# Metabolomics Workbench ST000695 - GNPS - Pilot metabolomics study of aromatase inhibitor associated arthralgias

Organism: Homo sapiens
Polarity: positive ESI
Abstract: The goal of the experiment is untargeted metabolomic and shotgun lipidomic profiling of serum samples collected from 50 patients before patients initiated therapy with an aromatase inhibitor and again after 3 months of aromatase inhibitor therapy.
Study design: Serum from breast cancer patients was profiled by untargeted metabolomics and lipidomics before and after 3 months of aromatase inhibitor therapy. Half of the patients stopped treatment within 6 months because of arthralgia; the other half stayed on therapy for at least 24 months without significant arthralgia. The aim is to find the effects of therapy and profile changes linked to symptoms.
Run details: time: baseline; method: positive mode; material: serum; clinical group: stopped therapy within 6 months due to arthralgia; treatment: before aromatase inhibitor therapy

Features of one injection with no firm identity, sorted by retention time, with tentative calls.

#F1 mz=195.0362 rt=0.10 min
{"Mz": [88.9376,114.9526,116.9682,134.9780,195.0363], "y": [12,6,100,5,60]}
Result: Likely inorganic or metal-containing ion.

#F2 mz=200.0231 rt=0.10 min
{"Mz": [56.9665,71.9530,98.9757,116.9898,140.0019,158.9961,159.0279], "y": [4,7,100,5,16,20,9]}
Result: Reads as calcium adduct ion (CaC6H10NO4+).

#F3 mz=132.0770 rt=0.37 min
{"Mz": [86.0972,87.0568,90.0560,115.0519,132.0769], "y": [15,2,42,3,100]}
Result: [M+H]+ of C4H9N3O2, probably Creatine, CN(CC(=O)O)C(=N)N. Class: Carboxylic acids and derivatives.
Fragment ions: 90.0560 = C3H8NO2+ (CH2N2 lost) | 132.0769 = C4H10N3O2+ (precursor)
Structure candidates for C4H9N3O2 [M+H]+, most likely first: 0.88 Creatine, CN(CC(=O)O)C(=N)N | 0.12 not listed

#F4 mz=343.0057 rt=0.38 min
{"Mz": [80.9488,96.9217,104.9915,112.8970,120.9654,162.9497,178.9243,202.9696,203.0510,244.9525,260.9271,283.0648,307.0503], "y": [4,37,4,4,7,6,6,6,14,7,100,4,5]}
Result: Likely inorganic or metal-containing ion.

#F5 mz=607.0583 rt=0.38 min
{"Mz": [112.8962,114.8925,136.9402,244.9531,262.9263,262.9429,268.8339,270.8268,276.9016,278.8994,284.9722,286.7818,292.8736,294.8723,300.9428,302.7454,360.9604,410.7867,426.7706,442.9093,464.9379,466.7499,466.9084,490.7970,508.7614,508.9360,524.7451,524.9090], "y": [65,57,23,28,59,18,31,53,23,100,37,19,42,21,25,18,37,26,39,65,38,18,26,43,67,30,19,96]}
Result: Likely inorganic or metal-containing ion.

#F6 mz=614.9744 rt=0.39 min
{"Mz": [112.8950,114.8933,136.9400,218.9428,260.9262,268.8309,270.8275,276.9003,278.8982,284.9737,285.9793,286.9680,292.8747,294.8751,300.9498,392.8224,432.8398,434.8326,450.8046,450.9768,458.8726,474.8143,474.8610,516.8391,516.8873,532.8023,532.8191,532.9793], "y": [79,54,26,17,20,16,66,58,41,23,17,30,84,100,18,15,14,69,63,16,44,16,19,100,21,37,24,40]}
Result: Likely inorganic or metal-containing ion.

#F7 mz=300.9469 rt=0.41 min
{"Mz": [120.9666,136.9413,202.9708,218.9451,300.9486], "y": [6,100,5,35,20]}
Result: Likely inorganic or metal-containing ion.

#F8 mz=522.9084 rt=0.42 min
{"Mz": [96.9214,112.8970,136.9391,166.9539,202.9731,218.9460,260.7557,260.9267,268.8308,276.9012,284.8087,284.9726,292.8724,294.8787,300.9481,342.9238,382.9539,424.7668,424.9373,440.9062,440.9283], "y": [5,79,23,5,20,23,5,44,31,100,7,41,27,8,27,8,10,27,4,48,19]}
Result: Likely inorganic or metal-containing ion.

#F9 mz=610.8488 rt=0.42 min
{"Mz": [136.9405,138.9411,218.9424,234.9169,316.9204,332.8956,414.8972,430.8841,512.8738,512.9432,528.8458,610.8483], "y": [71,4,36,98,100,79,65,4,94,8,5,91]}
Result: Likely inorganic or metal-containing ion.

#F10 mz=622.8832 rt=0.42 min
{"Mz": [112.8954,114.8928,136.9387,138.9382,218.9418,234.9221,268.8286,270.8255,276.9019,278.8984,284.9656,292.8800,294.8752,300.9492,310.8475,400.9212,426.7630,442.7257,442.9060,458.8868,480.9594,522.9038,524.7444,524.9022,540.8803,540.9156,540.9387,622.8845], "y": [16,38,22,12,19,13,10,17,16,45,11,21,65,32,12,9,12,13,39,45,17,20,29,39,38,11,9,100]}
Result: Likely inorganic or metal-containing ion. A better scan would help confirm this.

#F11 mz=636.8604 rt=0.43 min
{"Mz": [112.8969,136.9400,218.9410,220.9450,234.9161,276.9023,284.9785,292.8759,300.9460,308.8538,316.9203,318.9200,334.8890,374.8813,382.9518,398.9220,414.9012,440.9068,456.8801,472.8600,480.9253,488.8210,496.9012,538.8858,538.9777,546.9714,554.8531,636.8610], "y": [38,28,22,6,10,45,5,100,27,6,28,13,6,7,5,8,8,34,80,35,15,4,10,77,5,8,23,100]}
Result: Likely inorganic or metal-containing ion.

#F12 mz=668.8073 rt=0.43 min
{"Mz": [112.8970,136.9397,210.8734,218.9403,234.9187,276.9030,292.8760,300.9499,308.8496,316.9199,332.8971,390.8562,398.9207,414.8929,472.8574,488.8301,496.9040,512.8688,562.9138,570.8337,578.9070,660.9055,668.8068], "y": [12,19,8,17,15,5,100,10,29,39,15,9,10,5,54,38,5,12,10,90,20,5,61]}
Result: Likely inorganic or metal-containing ion.

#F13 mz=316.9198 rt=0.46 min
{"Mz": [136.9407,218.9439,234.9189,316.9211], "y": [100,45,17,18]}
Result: Reads as salt cluster ion (C4H9O8PNaK2+).

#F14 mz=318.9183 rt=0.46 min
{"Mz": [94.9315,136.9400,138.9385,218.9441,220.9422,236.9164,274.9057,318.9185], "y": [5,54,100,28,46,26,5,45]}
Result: Likely inorganic or metal-containing ion.

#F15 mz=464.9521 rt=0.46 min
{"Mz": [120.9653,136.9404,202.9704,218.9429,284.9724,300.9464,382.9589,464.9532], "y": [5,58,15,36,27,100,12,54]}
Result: Likely inorganic or metal-containing ion.

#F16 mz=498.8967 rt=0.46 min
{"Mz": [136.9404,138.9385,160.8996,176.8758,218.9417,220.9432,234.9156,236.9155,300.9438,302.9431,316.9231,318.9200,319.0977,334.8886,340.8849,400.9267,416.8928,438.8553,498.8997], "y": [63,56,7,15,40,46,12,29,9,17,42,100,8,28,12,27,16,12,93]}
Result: Likely inorganic or metal-containing ion.

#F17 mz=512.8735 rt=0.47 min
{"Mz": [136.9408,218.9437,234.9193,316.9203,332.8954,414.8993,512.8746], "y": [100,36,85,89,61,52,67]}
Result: Likely inorganic or metal-containing ion.

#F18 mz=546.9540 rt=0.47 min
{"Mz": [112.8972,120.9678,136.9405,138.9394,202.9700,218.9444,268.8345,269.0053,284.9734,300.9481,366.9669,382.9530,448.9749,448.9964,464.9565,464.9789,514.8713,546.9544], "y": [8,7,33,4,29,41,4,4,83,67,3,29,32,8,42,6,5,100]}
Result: Likely inorganic or metal-containing ion.

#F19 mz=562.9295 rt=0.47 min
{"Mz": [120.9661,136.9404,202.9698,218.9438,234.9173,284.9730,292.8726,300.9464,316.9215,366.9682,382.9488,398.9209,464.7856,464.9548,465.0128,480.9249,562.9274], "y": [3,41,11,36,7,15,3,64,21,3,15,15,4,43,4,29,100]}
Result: Likely inorganic or metal-containing ion.
